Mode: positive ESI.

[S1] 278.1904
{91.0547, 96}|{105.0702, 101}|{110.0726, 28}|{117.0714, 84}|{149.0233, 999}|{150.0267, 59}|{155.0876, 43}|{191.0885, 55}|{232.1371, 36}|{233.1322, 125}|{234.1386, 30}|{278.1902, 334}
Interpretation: Composition C20H24N+; not identified further. Some main peaks are unassigned, so the spectrum may be mixed. RT 7.2 min.

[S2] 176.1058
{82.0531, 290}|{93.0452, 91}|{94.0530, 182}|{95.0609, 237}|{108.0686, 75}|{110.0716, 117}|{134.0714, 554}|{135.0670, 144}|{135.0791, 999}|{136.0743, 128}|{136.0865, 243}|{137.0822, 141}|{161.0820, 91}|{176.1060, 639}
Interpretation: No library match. No formula scored well. Low-mass fragments fit 137.0822 C6H9N4+, 136.0865 C7H10N3+, 134.0714 C7H8N3+, 110.0716 C5H8N3+. RT 7.5 min.

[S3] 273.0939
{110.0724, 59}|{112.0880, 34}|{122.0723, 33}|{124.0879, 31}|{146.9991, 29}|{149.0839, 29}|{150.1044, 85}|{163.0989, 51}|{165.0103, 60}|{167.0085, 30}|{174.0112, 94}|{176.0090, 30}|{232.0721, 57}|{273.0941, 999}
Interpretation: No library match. No formula scored well. RT 7.2 min.

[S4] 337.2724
{79.0556, 126}|{81.0705, 598} "C6H9+"|{83.0861, 468} "C6H11+"|{93.0703, 242} "C7H9+"|{95.0860, 679} "C7H11+"|{97.1016, 250} "C7H13+"|{107.0858, 176} "C8H11+"|{109.1015, 364} "C8H13+"|{121.1013, 270}|{123.1170, 203} "C9H15+"|{133.1029, 100}|{135.1186, 198}|{149.1345, 125}|{337.2733, 999} "C21H37O3+ (precursor)"
Interpretation: A weak lead: MG 18:2, C21H38O4, [M+H-H2O]+. Confidence 0.58. RT 7.0 min.

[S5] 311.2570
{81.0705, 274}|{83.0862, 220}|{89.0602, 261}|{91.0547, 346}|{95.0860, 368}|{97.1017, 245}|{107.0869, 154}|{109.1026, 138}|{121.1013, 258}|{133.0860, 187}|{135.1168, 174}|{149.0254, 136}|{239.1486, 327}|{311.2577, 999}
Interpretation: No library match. No formula scored well. Low-mass fragments fit 135.1168 C10H15+, 133.0860 C6H13O3+, 97.1017 C7H13+, 95.0860 C7H11+, 91.0547 C7H7+, 89.0602 C4H9O2+, 83.0862 C6H11+, 81.0705 C6H9+. RT 6.8 min.

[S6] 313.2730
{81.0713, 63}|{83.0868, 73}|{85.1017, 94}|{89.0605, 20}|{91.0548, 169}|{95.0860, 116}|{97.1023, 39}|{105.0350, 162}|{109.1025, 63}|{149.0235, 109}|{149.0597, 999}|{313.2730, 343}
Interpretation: Tentative composition C19H37O3+. Possibly formed in the source. RT 7.0 min.

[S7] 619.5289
{81.0705, 909} "C6H9+"|{83.0861, 473} "C6H11+"|{93.0713, 342}|{95.0860, 999} "C7H11+"|{97.1016, 463} "C7H13+"|{109.1015, 643} "C8H13+"|{121.1013, 447}|{123.1171, 287} "C9H15+"|{135.1169, 334} "C10H15+"|{337.2732, 536} "C21H37O3+"|{339.2889, 606} "C21H39O3+"|{601.5191, 879} "C39H69O4+ (loss of H2O)"|{602.5222, 467}|{619.5297, 750} "C39H71O5+ (precursor)"
Interpretation: Ion C39H71O5+, likely [M+H]+ of C39H70O5; structure open. Confidence 0.79. RT 7.0 min.

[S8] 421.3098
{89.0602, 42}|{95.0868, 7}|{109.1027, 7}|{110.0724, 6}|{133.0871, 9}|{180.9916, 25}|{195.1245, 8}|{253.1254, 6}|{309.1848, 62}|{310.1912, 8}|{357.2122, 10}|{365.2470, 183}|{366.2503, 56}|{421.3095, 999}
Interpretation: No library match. No formula scored well. Mass differences fit C4H8 to 365.2470. Low-mass fragments fit 89.0602 C4H9O2+. RT 6.6 min.

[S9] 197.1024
{85.0766, 356} "C4H9N2+ (loss of C4H4N2O2)"|{91.0548, 259}|{97.0775, 339}|{100.0772, 210}|{110.0715, 999} "C5H8N3+ (loss of C3H5NO2)"|{112.0872, 664} "C5H10N3+ (loss of C3H3NO2)"|{113.0825, 539} "C4H9N4+ (loss of C4H4O2)"|{137.0838, 796}|{138.1043, 340}|{151.0391, 286}|{151.0976, 941} "C7H11N4+ (loss of CH2O2)"|{155.0926, 638} "C6H11N4O+ (loss of C2H2O)"|{179.0928, 873} "C8H11N4O+ (loss of H2O)"|{197.1061, 343}
Interpretation: Ion C8H13N4O2+, likely [M+H]+ of C8H12N4O2; structure open. Confidence 0.83. RT 6.9 min.
Ranked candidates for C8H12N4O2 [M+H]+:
2-acetamido-3-(1H-imidazol-5-yl)propanamide, CC(=O)NC(Cc1cnc[nH]1)C(N)=O (0.09)
N-acetyl-2-amino-3-(1H-imidazol-5-yl)propanamide, CC(=O)NC(=O)C(N)Cc1cnc[nH]1 (0.06)
CC(=N)NC(Cc1cnc[nH]1)C(=O)O (in silico) (0.03)
none of these (0.82)

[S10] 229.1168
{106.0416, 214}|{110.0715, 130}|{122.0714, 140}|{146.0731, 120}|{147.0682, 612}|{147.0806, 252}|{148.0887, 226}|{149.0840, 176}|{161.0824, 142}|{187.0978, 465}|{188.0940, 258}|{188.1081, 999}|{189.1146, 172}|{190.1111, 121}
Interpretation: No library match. No formula scored well. Low-mass fragments fit 161.0824 C8H9N4+, 122.0714 C6H8N3+, 110.0715 C5H8N3+. RT 6.7 min.

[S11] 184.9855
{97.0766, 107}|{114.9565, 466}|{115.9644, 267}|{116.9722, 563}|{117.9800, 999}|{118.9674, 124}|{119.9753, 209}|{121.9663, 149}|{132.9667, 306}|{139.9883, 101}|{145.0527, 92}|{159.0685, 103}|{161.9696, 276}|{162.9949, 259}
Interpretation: Likely inorganic or metal-containing ion. Confidence 0.80. RT 6.9 min.

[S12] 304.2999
{85.0770, 14}|{90.9777, 17}|{91.0547, 473} "C7H7+"|{92.0585, 20}|{111.0929, 11}|{112.0886, 12}|{164.1191, 12}|{205.1255, 10}|{212.2371, 293} "C14H30N+ (loss of C7H8)"|{213.2436, 38}|{287.2071, 12}|{287.2406, 20}|{288.2436, 11}|{304.2996, 999} "C21H38N+ (precursor)"
Interpretation: [M]+ of C21H38N: Benzododecinium, CCCCCCCCCCCC[N+](C)(C)Cc1ccccc1, or an isomer much like it. Class: Benzene and substituted derivatives. This scan alone may not settle the call. Confidence 0.90. RT 7.2 min.
Ranked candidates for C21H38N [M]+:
Benzododecinium, CCCCCCCCCCCC[N+](C)(C)Cc1ccccc1 (0.90)
none of these (0.10)

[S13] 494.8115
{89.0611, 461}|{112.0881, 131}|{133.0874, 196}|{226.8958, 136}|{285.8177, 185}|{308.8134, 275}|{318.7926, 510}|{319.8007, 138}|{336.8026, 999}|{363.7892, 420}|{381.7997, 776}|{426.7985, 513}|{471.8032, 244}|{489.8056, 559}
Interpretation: Likely inorganic or metal-containing ion. Confidence 0.80. RT 6.8 min.

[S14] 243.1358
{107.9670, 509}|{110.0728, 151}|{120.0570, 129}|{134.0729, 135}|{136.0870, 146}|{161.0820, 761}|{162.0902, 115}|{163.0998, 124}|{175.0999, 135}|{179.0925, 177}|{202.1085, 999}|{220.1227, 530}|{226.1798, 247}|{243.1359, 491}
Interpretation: Composition C12H15N6+; not identified further. Another ion of the same compound would help confirm this. RT 7.5 min.

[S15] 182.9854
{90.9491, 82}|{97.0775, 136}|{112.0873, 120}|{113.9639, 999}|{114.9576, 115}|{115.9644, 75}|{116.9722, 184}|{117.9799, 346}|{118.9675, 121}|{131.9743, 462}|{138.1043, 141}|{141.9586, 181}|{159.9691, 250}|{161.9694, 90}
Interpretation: Likely inorganic or metal-containing ion. Confidence 0.80. RT 7.4 min.

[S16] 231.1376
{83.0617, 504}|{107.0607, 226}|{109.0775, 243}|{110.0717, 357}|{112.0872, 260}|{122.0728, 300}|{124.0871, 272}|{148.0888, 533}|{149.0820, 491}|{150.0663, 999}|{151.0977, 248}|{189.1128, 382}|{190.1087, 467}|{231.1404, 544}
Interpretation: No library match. No formula scored well. Low-mass fragments fit 124.0871 C6H10N3+, 112.0872 C5H10N3+, 110.0717 C5H8N3+. RT 6.8 min.

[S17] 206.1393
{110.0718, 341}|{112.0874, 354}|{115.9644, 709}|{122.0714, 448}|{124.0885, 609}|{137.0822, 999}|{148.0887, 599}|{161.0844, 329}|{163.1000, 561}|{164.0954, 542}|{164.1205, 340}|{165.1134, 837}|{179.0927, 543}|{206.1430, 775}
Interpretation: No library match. No formula scored well. Low-mass fragments fit 137.0822 C6H9N4+, 122.0714 C6H8N3+. RT 7.0 min.

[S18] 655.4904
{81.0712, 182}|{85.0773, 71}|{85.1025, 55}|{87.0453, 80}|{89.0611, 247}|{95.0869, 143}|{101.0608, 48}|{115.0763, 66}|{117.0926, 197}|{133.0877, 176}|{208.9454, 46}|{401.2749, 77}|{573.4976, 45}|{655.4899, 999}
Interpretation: Composition C39H68NaO6+; not identified further. Another ion of the same compound would help confirm this. RT 6.6 min.

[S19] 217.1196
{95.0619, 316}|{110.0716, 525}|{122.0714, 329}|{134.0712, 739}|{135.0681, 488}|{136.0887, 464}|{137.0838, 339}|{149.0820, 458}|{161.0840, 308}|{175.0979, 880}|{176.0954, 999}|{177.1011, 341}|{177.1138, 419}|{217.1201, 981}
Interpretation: Tentative composition C10H13N6+. This scan alone may not settle the call. RT 6.7 min.

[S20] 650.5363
{81.0705, 435} "C6H9+"|{83.0861, 163} "C6H11+"|{93.0703, 119} "C7H9+"|{95.0860, 404} "C7H11+"|{97.1027, 129}|{109.1015, 184} "C8H13+"|{121.1013, 198}|{123.1169, 135} "C9H15+"|{135.1169, 158} "C10H15+"|{353.2683, 737} "C21H37O4+"|{354.2717, 177}|{379.2840, 999} "C23H39O4+"|{380.2874, 293}|{573.4869, 219} "C37H65O4+ (loss of C2H7NO2)"
Interpretation: Tentative composition C39H72NO6+. RT 6.6 min.

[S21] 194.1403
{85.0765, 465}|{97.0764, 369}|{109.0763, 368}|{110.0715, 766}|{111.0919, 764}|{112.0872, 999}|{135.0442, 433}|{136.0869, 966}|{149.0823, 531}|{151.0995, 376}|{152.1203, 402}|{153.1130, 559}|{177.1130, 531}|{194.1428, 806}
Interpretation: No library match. Ranked ion formulas (unconfirmed): C9H16N5+ 0.68. The first would be C9H15N5 as [M+H]+. Assuming C9H16N5+: fragment formulas: 153.1130 C7H13N4+, 149.0823 C7H9N4+, 136.0869 C7H10N3+, 112.0872 C5H10N3+, 111.0919 C6H11N2+, 110.0715 C5H8N3+, 109.0763 C6H9N2+, 97.0764 C5H9N2+, 85.0765 C4H9N2+. Mass differences fit NH3 to 177.1130, C2H7N to 149.0823. RT 6.8 min.

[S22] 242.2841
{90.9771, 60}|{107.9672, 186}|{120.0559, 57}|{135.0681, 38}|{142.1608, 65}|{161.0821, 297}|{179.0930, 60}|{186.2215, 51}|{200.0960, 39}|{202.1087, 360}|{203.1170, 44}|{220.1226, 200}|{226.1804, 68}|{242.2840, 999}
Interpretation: Tentative composition C16H36N+. Some main peaks are unassigned, so the spectrum may be mixed. RT 7.5 min.

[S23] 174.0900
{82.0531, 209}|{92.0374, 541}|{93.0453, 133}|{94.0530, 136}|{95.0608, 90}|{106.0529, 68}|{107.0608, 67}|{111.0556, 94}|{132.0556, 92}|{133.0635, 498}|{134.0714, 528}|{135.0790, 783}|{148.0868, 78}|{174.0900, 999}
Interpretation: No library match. No formula scored well. Low-mass fragments fit 134.0714 C7H8N3+, 132.0556 C7H6N3+, 107.0608 C6H7N2+, 95.0608 C5H7N2+. RT 7.0 min.

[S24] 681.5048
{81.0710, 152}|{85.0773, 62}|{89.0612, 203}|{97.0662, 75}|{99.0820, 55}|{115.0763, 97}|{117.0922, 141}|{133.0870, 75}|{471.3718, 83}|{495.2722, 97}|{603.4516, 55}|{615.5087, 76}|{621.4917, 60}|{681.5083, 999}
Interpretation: Composition C41H70NaO6+; not identified further. Another ion of the same compound would help confirm this. RT 6.8 min.

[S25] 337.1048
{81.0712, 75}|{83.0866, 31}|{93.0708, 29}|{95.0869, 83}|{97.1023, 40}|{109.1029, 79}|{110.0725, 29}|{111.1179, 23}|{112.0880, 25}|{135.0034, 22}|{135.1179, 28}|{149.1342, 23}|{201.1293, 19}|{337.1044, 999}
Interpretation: Ion C18H18NaO5+, likely [M+Na]+ of C18H18O5; structure open. RT 7.1 min.

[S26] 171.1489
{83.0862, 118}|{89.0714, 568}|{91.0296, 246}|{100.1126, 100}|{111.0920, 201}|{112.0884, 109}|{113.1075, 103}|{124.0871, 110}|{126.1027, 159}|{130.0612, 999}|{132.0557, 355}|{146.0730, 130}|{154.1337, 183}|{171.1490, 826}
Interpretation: Tentative composition C9H19N2O+. This scan alone may not settle the call. RT 6.8 min.

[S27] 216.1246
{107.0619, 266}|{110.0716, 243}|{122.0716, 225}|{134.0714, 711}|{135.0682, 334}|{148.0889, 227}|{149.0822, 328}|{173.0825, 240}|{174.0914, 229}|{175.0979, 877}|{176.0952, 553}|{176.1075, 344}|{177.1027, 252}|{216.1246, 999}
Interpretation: Tentative composition C11H14N5+. This spectrum alone may not be enough to confirm it. RT 6.7 min.

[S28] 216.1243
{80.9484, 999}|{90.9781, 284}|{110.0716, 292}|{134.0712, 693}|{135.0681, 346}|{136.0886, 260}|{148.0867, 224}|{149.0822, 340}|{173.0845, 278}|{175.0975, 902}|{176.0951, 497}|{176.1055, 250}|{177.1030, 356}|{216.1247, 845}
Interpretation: Tentative composition C11H14N5+. This spectrum alone may not be enough to confirm it. RT 7.3 min.

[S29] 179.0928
{95.0608, 262} "C5H7N2+ (loss of C3H4N2O)"|{96.0560, 94} "C4H6N3+ (loss of C4H5NO)"|{97.0764, 120} "C5H9N2+ (loss of C3H2N2O)"|{110.0715, 200} "C5H8N3+ (loss of C3H3NO)"|{111.0918, 92} "C6H11N2+ (loss of C2N2O)"|{112.0872, 128} "C5H10N3+ (loss of C3HNO)"|{116.9720, 130}|{122.0715, 100} "C6H8N3+ (loss of C2H3NO)"|{136.0868, 197} "C7H10N3+ (loss of HNCO)"|{137.0820, 999} "C6H9N4+ (loss of C2H2O)"|{138.1023, 228}|{139.0976, 116}|{162.1022, 105}|{179.0927, 216} "C8H11N4O+ (precursor)"
Interpretation: Ion C8H11N4O+, likely [M+H]+ of C8H10N4O; structure open. Confidence 0.83. RT 7.3 min.

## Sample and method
Sample origin: Homo sapiens
Instrument: Q Exactive
Preparation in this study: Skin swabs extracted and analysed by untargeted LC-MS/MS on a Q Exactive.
Material: skin swab
Data set: MS Person Group 2
